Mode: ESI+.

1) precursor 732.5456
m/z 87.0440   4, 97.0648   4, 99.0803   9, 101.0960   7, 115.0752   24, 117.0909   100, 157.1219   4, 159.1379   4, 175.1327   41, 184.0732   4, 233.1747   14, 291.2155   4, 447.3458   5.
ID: Likely PPG (12), CC(O)COC(C)COC(C)COC(C)COC(C)COC(C)COC(C)COC(C)COC(C)COC(C)COC(C)COC(C)CO (C36H74O13, [M+NH4]+). It comes off at 290 s.
Structure candidates for C36H74O13 [M+NH4]+, most likely first: PPG (12), CC(O)COC(C)COC(C)COC(C)COC(C)COC(C)COC(C)COC(C)COC(C)COC(C)COC(C)COC(C)CO (0.89); other (0.11)
Peaks: 99.0803 = C6H11O+; 101.0960 = C6H13O+; 115.0752 = C6H11O2+; 117.0909 = C6H13O2+; 157.1219 = C9H17O2+; 175.1327 = C9H19O3+; 233.1747 = C12H25O4+

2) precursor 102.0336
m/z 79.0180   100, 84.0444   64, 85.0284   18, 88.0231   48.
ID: No confident formula. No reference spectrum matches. It comes off at 302 s.

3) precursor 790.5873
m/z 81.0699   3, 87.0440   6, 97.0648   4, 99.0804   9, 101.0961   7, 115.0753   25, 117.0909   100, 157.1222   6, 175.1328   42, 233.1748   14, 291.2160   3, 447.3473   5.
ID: Likely CC(O)COC(C)COC(C)COC(C)COC(C)COC(C)COC(C)COC(C)COC(C)COC(C)COC(C)COC(C)COC(C)CO (C39H80O14, [M+NH4]+). It comes off at 304 s.
Structure candidates for C39H80O14 [M+NH4]+, most likely first: CC(O)COC(C)COC(C)COC(C)COC(C)COC(C)COC(C)COC(C)COC(C)COC(C)COC(C)COC(C)COC(C)CO (0.76); other (0.24)
Peaks: 87.0440 = C4H7O2+; 97.0648 = C6H9O+; 99.0804 = C6H11O+; 101.0961 = C6H13O+; 115.0753 = C6H11O2+; 117.0909 = C6H13O2+; 157.1222 = C9H17O2+; 175.1328 = C9H19O3+; 233.1748 = C12H25O4+

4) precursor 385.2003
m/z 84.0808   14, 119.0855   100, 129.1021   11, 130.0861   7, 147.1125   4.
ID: Small ions: 130.0861 C6H12NO2+, 129.1021 C6H13N2O+, 119.0855 C9H11+, 84.0808 C5H10N+. No confident formula. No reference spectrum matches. It comes off at 288 s.

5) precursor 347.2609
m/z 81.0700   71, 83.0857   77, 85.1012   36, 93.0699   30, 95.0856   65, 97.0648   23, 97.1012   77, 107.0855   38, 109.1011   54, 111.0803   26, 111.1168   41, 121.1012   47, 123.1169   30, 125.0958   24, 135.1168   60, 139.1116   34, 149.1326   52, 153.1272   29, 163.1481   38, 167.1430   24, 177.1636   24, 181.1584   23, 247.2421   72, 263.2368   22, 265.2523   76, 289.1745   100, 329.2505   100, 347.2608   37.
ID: Neutral losses: H2O to 329.2505. Small ions: 139.1116 C9H15O+, 135.1168 C10H15+, 125.0958 C8H13O+, 123.1169 C9H15+, 121.1012 C9H13+, 111.1168 C8H15+, 111.0803 C7H11O+, 109.1011 C8H13+, 107.0855 C8H11+, 97.1012 C7H13+, 97.0648 C6H9O+, 95.0856 C7H11+, 93.0699 C7H9+, 85.1012 C6H13+, 83.0857 C6H11+, 81.0700 C6H9+. No confident formula. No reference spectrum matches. It comes off at 308 s.

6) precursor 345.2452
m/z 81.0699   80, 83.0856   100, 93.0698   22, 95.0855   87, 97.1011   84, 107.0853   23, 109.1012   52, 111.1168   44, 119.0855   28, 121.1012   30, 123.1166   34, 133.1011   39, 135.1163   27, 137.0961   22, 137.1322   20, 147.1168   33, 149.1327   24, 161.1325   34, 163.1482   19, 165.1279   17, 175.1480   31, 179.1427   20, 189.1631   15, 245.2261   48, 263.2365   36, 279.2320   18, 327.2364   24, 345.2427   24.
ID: Candidate ion formulas, none certain: C19H37O3S+ 0.72. Assuming C19H37O3S+: assigned ions: 327.2364 C19H35O2S+, 279.2320 C18H31O2+, 263.2365 C18H31O+, 245.2261 C18H29+, 189.1631 C14H21+, 179.1427 C12H19O+, 175.1480 C13H19+, 165.1279 C11H17O+, 163.1482 C12H19+, 161.1325 C12H17+, 149.1327 C11H17+, 147.1168 C11H15+, 137.1322 C10H17+, 137.0961 C9H13O+, 135.1163 C10H15+, 133.1011 C10H13+, 123.1166 C9H15+, 121.1012 C9H13+, 119.0855 C9H11+, 111.1168 C8H15+, 109.1012 C8H13+, 107.0853 C8H11+, 97.1011 C7H13+, 95.0855 C7H11+, 93.0698 C7H9+, 83.0856 C6H11+, 81.0699 C6H9+. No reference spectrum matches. It comes off at 290 s.

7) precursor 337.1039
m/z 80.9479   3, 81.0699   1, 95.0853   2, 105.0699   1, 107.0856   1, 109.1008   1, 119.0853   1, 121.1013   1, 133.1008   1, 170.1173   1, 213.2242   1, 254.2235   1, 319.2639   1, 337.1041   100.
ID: Ion formula probably C18H18NaO5+. It comes off at 283 s.
Peaks: 81.0699 = C6H9+; 95.0853 = C7H11+; 105.0699 = C8H9+; 107.0856 = C8H11+; 109.1008 = C8H13+; 119.0853 = C9H11+; 121.1013 = C9H13+; 133.1008 = C10H13+; 337.1041 = precursor

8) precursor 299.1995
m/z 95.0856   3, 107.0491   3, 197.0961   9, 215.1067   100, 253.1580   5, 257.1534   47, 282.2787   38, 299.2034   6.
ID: Likely formula C20H26O2 ([M+H]+, ion C20H27O2+). It comes off at 294 s.
Structure candidates for C20H26O2 [M+H]+, most likely first: Cc1cc(O)c(C(C)C)cc1-c1cc(C(C)C)c(O)cc1C (0.27); Cc1cc(O)c(-c2c(O)cc(C)cc2C(C)C)c(C(C)C)c1 (0.06); Cc1cc(-c2cc(C)cc(C(C)C)c2O)c(O)c(C(C)C)c1 (0.06); Cc1cc(-c2cc(C)c(O)cc2C(C)C)c(C(C)C)cc1O (0.05); Cc1cc(-c2cc(C)c(O)c(C(C)C)c2)cc(C(C)C)c1O (0.04); other (0.52)
Peaks: 197.0961 = C14H13O+; 215.1067 = C14H15O2+ (C6H12 lost); 253.1580 = C18H21O+ (C2H6O lost); 257.1534 = C17H21O2+ (C3H6 lost); 299.2034 = precursor

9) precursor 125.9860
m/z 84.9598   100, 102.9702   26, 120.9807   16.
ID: Probably not a sample metabolite as such: calcium adduct ion, CaC3H4NO2+. It comes off at 302 s.

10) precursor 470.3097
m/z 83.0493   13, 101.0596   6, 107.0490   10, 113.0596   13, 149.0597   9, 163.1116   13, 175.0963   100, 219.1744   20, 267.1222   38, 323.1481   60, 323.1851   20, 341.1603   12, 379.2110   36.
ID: Likely formula C25H40O7 ([M+NH4]+, ion C25H44NO7+). It comes off at 299 s.
Structure candidates for C25H40O7 [M+NH4]+, most likely first: CCC(=O)OCC(CO)(CO)COC(=O)CCc1cc(C(C)(C)C)c(O)c(C(C)(C)C)c1 (in silico) (0.20); other (0.80)
Peaks: 83.0493 = C5H7O+; 101.0596 = C5H9O2+; 107.0490 = C7H7O+; 113.0596 = C6H9O2+; 149.0597 = C9H9O2+; 163.1116 = C11H15O+; 175.0963 = C8H15O4+; 219.1744 = C15H23O+; 267.1222 = C14H19O5+; 323.1851 = C18H27O5+; 341.1603 = C17H25O7+

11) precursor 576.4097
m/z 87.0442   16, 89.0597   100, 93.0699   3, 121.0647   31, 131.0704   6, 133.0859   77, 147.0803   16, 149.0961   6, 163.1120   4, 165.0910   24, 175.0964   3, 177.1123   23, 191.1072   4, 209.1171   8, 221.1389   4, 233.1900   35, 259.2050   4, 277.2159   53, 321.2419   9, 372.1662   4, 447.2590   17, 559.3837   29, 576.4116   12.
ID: [M+NH4]+ of C30H54O9; best candidate, uncertain: Anapoe-X-114, CC(C)(C)CC(C)(C)c1ccc(OCCOCCOCCOCCOCCOCCOCCOCCO)cc1. It comes off at 314 s.
Structure candidates for C30H54O9 [M+NH4]+, most likely first: Anapoe-X-114, CC(C)(C)CC(C)(C)c1ccc(OCCOCCOCCOCCOCCOCCOCCOCCO)cc1 (0.53); CCCCCCCCc1ccc(OCCOCCOCCOCCOCCOCCOCCOCCO)cc1 (0.11); other (0.36)
Peaks: 87.0442 = C4H7O2+; 89.0597 = C4H9O2+; 121.0647 = C8H9O+; 131.0704 = C6H11O3+; 133.0859 = C6H13O3+; 147.0803 = C10H11O+; 149.0961 = C10H13O+; 165.0910 = C10H13O2+; 177.1123 = C8H17O4+; 209.1171 = C12H17O3+; 221.1389 = C10H21O5+; 233.1900 = C16H25O+; 259.2050 = C18H27O+; 277.2159 = C18H29O2+; 447.2590 = C22H39O9+; 559.3837 = C30H55O9+ (NH3 lost); 576.4116 = precursor

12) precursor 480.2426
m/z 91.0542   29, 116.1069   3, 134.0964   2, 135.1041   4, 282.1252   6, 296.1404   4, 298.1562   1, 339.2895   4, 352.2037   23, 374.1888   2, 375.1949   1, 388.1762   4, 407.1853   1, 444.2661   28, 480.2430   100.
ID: Neutral losses: HCl to 444.2661. Small ions: 134.0964 C9H12N+, 116.1069 C6H14NO+, 91.0542 C7H7+. No confident formula. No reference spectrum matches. It comes off at 306 s.

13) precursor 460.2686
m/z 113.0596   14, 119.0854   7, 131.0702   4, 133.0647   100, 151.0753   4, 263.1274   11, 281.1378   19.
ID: Ion formula probably C26H38NO6+. It comes off at 286 s.
Peaks: 113.0596 = C6H9O2+; 119.0854 = C9H11+; 131.0702 = C6H11O3+; 133.0647 = C9H9O+; 263.1274 = C15H19O4+; 281.1378 = C15H21O5+

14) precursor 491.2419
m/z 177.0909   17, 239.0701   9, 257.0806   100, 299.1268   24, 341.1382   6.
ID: Likely formula C30H34O6 ([M+H]+, ion C30H35O6+). It comes off at 309 s.
Peaks: 177.0909 = C11H13O2+; 239.0701 = C15H11O3+; 257.0806 = C15H13O4+; 299.1268 = C18H19O4+; 341.1382 = C20H21O5+

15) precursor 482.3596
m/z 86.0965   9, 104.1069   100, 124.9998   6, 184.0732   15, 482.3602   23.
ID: Probably LPC O-16:0, C24H52NO6P, as [M+H]+. It comes off at 310 s.
Peaks: 86.0965 = C5H12N+; 104.1069 = C5H14NO+; 124.9998 = C2H6O4P+; 184.0732 = C5H15NO4P+; 482.3602 = precursor

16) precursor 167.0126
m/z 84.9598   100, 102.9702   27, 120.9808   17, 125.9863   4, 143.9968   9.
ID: Reads as inorganic or metal-containing ion. It comes off at 307 s.

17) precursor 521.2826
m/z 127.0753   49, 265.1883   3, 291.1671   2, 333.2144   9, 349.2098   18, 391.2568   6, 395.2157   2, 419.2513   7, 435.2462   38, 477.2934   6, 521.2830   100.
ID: Tentatively C=C(C)C(=O)OCC(C)OC(=O)NCC(C)(C)CC(C)CCNC(=O)OCC(C)OC(=O)C(=C)C or a related isomer (C25H42N2O8, [M+Na]+). It comes off at 312 s.
Peaks: 127.0753 = C7H11O2+; 265.1883 = C13H26N2NaO2+; 291.1671 = C14H24N2NaO3+; 333.2144 = C17H30N2NaO3+; 349.2098 = C17H30N2NaO4+; 391.2568 = C20H36N2NaO4+; 419.2513 = C21H36N2NaO5+; 435.2462 = C21H36N2NaO6+ (C4H6O2 lost); 477.2934 = C24H42N2NaO6+ (CO2 lost); 521.2830 = precursor

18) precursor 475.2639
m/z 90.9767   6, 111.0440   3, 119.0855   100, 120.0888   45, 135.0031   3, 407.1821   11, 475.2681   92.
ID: Ion formula probably C25H40NaO7+. Another ion of the same compound would help confirm this. It comes off at 300 s.
Peaks: 119.0855 = C9H11+; 475.2681 = precursor

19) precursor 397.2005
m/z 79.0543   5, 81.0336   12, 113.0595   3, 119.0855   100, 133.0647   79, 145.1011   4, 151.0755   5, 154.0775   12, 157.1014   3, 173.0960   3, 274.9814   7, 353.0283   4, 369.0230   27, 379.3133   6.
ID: Ion formula C24H29O5+; adduct and structure open. A better scan would help confirm this. It comes off at 287 s.
Structure candidates for C24H30O6 [M+H-H2O]+, most likely first: Dimethyldibenzylidene sorbitol, Cc1ccc(C2OC3COC(c4ccc(C)c(C)c4)OC3C(C(O)CO)O2)cc1C (0.17); Cc1ccc(C)c(C2OC3COC(c4cc(C)ccc4C)OC3C(C(O)CO)O2)c1 (0.06); other (0.77)
Peaks: 79.0543 = C6H7+; 81.0336 = C5H5O+; 119.0855 = C9H11+; 133.0647 = C9H9O+; 151.0755 = C9H11O2+; 154.0775 = C12H10+•

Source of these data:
Species: Homo sapiens
Instrument: Q Exactive
Method: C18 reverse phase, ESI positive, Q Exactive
Extract: methanol-water (1:1)
Clinical group: no disease reported
Material: tooth powder
Data set: phase2 1000 teeth
Tags: Teeth, Stains
